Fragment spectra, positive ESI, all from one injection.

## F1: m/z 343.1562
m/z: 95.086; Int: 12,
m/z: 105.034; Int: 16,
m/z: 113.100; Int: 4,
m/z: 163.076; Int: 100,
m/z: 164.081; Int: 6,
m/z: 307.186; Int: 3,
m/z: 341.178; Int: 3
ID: [M+H]+ of C20H22O5; a weak lead is Di(propylene glycol) dibenzoate, CC(COCC(C)OC(=O)c1ccccc1)OC(=O)c1ccccc1 or something close to it. Retention 3.6 min.
Peak formulas, by exact mass: 95.086: C7H11+; 105.034: C7H5O+; 163.076: C10H11O2+
Candidates for C20H22O5 [M+H]+, with the chance of each: 0.43 Di(propylene glycol) dibenzoate, CC(COCC(C)OC(=O)c1ccccc1)OC(=O)c1ccccc1; 0.05 3-(3-benzoyloxypropoxy)propyl benzoate, O=C(OCCCOCCCOC(=O)c1ccccc1)c1ccccc1; 0.03 2-(2-benzoyloxypropoxy)propyl benzoate, CC(COC(=O)c1ccccc1)OCC(C)OC(=O)c1ccccc1; 0.49 none of these

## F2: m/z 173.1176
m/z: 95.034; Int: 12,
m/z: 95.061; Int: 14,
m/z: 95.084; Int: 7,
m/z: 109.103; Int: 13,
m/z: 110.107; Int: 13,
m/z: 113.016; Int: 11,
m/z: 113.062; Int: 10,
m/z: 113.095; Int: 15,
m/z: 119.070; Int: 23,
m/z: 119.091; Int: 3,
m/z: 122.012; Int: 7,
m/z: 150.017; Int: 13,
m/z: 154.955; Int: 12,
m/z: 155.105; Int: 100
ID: C9H17O3+; most likely C9H16O3 as [M+H]+. No structure assigned. Retention 3.8 min.
Peak formulas, by exact mass: 109.103: C8H13+ (CH2O2 + H2O lost); 113.095: C7H13O+ (C2H4O2 lost); 119.070: C5H11O3+ (C4H6 lost); 155.105: C9H15O2+ (H2O lost)
Candidates for C9H16O3 [M+H]+, with the chance of each: 0.14 5-butyl-3-hydroxy-4-methyloxolan-2-one, CCCCC1OC(=O)C(O)C1C; 0.05 FA 9:1+1O, O=CCCCCCCCC(=O)O; 0.03 3-oxo-nonanoic acid, CCCCCCC(=O)CC(=O)O; 0.78 none of these

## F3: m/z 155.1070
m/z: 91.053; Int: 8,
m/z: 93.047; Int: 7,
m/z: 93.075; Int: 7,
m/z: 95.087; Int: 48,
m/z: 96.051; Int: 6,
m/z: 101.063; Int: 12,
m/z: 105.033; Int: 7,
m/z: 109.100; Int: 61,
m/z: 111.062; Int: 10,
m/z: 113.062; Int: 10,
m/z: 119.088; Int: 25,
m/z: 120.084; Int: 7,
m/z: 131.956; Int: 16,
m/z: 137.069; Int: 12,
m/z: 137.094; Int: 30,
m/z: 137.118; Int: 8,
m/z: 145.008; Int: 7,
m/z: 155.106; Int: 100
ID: Ion formula C9H15O2+; adduct and structure open. This scan alone may not settle the call. Retention 3.8 min.

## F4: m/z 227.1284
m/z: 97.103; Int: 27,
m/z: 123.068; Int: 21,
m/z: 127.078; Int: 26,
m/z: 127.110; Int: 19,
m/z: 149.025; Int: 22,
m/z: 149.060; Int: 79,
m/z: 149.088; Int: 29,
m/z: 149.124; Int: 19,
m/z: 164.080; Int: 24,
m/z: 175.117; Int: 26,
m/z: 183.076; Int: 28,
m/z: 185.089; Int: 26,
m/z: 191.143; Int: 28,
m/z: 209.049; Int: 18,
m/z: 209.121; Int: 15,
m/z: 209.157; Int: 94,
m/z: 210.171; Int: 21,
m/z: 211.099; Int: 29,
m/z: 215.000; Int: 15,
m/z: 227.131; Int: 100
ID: Ion formula C12H19O4+; adduct and structure open. This scan alone may not settle the call. Some main peaks are unassigned, so the spectrum may be mixed. Retention 3.7 min.

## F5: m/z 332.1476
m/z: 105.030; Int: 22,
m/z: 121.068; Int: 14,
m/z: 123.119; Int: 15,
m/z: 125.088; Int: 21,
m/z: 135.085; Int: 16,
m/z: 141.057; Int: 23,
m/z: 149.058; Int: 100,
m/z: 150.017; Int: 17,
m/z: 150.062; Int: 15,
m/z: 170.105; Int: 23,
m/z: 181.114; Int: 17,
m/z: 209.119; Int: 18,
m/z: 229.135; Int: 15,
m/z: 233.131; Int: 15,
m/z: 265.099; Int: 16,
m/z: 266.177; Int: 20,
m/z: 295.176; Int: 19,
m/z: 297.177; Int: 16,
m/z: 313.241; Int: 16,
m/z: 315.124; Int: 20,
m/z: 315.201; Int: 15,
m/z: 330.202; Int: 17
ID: Best ion formula, uncertain: C18H22NO5+. Some main peaks are unassigned, so the spectrum may be mixed. Retention 3.8 min.

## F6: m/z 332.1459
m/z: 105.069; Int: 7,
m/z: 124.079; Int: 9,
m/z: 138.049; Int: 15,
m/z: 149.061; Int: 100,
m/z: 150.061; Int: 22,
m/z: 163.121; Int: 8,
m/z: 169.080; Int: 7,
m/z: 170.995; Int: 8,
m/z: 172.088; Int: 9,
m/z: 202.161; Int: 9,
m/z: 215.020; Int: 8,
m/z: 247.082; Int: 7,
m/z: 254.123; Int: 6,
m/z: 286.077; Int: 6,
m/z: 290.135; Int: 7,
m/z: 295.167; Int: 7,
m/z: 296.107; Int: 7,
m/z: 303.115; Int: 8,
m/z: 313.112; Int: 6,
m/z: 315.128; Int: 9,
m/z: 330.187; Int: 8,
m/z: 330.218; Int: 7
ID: [M+NH4]+ of C18H18O5, probably Diethylene glycol dibenzoate, O=C(OCCOCCOC(=O)c1ccccc1)c1ccccc1. Class: Benzene and substituted derivatives. This scan alone may not settle the call. Retention 3.7 min.
Peak formulas, by exact mass: 105.069: C8H9+; 149.061: C9H9O2+ (*CCOC(=O)c1ccccc1); 202.161: C14H20N+
Candidates for C18H18O5 [M+NH4]+, with the chance of each: 0.84 Diethylene glycol dibenzoate, O=C(OCCOCCOC(=O)c1ccccc1)c1ccccc1; 0.16 none of these

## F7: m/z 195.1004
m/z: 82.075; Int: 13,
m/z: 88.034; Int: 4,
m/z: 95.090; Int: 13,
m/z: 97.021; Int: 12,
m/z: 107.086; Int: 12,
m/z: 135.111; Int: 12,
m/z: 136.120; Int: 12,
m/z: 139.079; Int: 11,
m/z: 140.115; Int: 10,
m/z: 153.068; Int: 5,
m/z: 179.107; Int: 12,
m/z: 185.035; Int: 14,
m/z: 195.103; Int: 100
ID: Best ion formula, uncertain: C11H15O3+. This scan alone may not settle the call. Retention 3.6 min.

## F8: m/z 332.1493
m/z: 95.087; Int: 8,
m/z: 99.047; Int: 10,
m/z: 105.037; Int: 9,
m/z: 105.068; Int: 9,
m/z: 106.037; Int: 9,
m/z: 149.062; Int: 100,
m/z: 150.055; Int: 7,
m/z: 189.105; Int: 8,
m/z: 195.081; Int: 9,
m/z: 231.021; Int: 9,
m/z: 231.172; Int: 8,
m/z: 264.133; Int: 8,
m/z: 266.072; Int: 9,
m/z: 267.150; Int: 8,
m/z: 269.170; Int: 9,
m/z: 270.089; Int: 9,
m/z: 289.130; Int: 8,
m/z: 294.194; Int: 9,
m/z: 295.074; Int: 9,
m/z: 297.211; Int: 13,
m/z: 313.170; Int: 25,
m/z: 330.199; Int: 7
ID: Best ion formula, uncertain: C18H22NO5+. This scan alone may not settle the call. Some main peaks are unassigned, so the spectrum may be mixed. Retention 3.6 min.

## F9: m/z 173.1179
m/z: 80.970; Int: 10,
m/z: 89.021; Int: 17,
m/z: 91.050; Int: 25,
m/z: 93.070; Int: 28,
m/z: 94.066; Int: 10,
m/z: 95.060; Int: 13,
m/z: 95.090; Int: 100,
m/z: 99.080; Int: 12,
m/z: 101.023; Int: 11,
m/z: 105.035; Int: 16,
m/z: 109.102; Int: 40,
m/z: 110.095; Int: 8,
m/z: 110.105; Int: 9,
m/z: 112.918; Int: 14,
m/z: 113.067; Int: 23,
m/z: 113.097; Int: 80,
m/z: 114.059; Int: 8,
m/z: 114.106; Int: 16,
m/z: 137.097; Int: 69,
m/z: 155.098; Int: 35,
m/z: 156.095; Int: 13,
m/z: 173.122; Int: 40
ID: Ion formula C9H17O3+; adduct and structure open. This scan alone may not settle the call. Retention 3.6 min.

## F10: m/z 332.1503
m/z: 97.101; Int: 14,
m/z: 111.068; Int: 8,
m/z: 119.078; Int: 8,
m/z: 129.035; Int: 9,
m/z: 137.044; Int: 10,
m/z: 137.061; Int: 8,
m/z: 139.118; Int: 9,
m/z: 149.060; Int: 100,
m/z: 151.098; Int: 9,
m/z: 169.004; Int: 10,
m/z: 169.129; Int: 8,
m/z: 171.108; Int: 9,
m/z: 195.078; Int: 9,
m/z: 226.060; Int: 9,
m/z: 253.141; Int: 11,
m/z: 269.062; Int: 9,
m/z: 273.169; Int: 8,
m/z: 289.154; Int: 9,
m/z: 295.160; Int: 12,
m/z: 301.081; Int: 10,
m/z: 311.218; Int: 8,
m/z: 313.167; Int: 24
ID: Best ion formula, uncertain: C18H22NO5+. Retention 3.6 min.
Peak formulas, by exact mass: 97.101: C7H13+; 129.035: C9H5O+; 137.044: C4H9O5+; 137.061: C8H9O2+; 149.060: C9H9O2+; 151.098: C6H15O4+

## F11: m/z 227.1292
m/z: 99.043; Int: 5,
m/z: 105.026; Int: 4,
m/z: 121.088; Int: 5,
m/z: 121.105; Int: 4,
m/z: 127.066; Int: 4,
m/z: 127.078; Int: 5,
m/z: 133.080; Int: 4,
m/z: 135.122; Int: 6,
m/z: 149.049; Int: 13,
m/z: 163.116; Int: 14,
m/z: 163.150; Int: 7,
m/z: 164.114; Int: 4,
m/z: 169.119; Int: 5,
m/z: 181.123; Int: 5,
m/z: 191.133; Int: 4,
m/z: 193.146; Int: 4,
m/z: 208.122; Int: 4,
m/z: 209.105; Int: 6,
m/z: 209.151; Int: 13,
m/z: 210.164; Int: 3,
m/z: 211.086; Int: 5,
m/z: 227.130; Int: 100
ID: Ion formula C12H19O4+; adduct and structure open. This scan alone may not settle the call. Retention 3.7 min.

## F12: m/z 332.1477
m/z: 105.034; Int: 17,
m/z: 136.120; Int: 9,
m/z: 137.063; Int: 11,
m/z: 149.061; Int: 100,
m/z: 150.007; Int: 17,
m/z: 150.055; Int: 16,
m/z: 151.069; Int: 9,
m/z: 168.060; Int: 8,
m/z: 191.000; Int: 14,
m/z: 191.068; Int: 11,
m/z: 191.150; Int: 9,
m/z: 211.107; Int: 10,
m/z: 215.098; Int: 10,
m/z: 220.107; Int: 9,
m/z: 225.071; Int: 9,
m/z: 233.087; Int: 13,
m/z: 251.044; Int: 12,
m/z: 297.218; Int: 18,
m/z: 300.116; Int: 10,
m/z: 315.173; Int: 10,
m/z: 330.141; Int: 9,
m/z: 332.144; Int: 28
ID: Best ion formula, uncertain: C18H22NO5+. Retention 3.7 min.
Peak formulas, by exact mass: 105.034: C7H5O+; 149.061: C9H9O2+; 150.055: C8H8NO2+
Candidates for C18H18O5 [M+NH4]+, with the chance of each: 0.12 Diethylene glycol dibenzoate, O=C(OCCOCCOC(=O)c1ccccc1)c1ccccc1; 0.88 none of these

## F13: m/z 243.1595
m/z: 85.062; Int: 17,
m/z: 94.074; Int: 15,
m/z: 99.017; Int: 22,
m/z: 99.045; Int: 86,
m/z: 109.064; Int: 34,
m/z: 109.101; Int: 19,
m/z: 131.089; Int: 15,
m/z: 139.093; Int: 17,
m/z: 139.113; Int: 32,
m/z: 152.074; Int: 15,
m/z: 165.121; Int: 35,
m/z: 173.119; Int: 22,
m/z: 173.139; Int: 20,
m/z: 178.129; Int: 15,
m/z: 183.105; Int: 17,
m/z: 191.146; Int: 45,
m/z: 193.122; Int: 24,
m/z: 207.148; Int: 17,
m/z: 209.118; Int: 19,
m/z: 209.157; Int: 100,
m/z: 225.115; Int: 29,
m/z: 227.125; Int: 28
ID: Best ion formula, uncertain: C13H23O4+. This scan alone may not settle the call. Some main peaks are unassigned, so the spectrum may be mixed. Retention 3.7 min.

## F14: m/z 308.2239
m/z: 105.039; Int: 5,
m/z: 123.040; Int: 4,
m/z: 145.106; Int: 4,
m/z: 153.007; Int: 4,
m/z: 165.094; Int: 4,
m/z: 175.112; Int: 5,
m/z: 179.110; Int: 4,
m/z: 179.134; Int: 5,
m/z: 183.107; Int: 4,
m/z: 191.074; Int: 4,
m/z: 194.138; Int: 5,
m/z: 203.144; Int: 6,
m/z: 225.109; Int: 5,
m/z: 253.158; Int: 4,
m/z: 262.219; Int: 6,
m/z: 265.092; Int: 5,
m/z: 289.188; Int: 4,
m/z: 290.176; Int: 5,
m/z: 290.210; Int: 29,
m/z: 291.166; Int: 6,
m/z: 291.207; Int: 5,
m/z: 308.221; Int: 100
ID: Best ion formula, uncertain: C18H30NO3+. This scan alone may not settle the call. Retention 3.7 min.

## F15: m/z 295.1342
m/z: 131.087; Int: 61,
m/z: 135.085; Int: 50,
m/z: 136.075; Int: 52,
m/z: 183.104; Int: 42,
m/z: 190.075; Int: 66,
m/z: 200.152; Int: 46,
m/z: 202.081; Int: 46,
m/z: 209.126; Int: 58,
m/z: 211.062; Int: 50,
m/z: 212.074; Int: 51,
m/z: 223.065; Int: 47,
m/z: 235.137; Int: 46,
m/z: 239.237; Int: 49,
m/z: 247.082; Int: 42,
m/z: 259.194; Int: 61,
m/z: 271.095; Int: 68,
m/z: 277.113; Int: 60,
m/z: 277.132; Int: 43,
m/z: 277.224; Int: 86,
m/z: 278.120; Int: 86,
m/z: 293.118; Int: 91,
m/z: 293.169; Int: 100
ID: Best ion formula, uncertain: C19H19O3+. This scan alone may not settle the call. Some main peaks are unassigned, so the spectrum may be mixed. Retention 3.7 min.

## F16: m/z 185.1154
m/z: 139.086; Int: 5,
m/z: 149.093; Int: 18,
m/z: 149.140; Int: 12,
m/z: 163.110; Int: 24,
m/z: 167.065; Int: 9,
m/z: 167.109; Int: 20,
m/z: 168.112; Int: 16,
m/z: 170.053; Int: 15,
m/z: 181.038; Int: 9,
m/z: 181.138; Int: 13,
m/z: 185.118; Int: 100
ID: Best ion formula, uncertain: C10H17O3+. This scan alone may not settle the call. Retention 3.7 min.

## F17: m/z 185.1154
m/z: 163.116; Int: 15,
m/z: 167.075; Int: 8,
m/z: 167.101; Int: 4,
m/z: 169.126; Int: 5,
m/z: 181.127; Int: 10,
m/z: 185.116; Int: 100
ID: Best ion formula, uncertain: C10H17O3+. This scan alone may not settle the call. Retention 3.6 min.

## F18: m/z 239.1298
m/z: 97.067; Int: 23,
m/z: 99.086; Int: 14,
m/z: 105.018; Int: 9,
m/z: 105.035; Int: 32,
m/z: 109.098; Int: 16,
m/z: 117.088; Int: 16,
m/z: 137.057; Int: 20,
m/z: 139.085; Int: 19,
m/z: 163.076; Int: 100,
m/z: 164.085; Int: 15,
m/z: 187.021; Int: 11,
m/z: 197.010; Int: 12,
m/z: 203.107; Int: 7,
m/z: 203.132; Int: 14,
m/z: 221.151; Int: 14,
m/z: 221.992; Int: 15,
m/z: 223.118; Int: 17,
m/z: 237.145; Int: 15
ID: Ion formula C13H19O4+; adduct and structure open. This scan alone may not settle the call. Retention 3.7 min.

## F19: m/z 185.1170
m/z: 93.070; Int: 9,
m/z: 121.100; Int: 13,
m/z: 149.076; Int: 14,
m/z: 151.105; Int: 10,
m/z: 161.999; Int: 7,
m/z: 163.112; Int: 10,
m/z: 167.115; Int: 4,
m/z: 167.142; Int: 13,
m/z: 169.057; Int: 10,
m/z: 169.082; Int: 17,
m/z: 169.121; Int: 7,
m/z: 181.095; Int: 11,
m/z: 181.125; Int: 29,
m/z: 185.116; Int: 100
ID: Ion formula C10H17O3+; adduct and structure open. This scan alone may not settle the call. Retention 3.6 min.

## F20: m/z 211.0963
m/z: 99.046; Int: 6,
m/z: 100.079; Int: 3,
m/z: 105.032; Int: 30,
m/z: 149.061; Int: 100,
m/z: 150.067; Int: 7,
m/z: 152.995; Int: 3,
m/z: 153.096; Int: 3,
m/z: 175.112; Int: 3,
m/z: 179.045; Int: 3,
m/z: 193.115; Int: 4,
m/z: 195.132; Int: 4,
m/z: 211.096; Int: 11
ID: [M+H]+ of C11H14O4, probably 2-(2-Hydroxyethoxy)ethyl benzoate, O=C(OCCOCCO)c1ccccc1. Class: Benzene and substituted derivatives. This scan alone may not settle the call. Retention 3.7 min.
Peak formulas, by exact mass: 105.032: C7H5O+ benzoyl; 149.061: C9H9O2+ (*CCOC(=O)c1ccccc1); 211.096: C11H15O4+ precursor
Candidates for C11H14O4 [M+H]+, with the chance of each: 0.77 2-(2-Hydroxyethoxy)ethyl benzoate, O=C(OCCOCCO)c1ccccc1; 0.23 none of these

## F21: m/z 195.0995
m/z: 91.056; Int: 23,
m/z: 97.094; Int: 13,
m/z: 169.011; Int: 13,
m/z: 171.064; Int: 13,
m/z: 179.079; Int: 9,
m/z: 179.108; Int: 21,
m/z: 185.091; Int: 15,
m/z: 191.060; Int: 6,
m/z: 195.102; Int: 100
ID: Ion formula C11H15O3+; adduct and structure open. This scan alone may not settle the call. Retention 3.8 min.

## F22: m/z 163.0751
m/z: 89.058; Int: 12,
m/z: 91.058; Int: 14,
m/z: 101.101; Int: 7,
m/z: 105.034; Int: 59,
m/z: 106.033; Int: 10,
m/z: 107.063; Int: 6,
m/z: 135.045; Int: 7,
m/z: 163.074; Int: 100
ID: Ion formula C10H11O2+; adduct and structure open. This scan alone may not settle the call. Retention 3.7 min.
Peak formulas, by exact mass: 105.034: C7H5O+ (C3H6O lost); 135.045: C8H7O2+ (C2H4 lost); 163.074: C10H11O2+ precursor
Candidates, with the chance of each: 0.34 Allyl benzoate, C=CCOC(=O)c1ccccc1 as [M+H]+; 0.10 Benzoylacetone, CC(=O)CC(=O)c1ccccc1 as [M+H]+; 0.05 3-hydroxypropyl benzoate, O=C(OCCCO)c1ccccc1 as [M+H-H2O]+; 0.51 none of these

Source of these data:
Organism or sample type: Homo sapiens
Instrument: maXis
Study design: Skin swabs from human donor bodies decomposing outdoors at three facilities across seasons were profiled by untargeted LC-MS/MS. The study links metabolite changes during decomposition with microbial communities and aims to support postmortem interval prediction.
Run details: material: skin swab; treatment: decomposition of donor body outdoors; extract: 80% methanol; clinical group: deceased; method: reverse phase C18, positive ESI, maXis II
Dataset: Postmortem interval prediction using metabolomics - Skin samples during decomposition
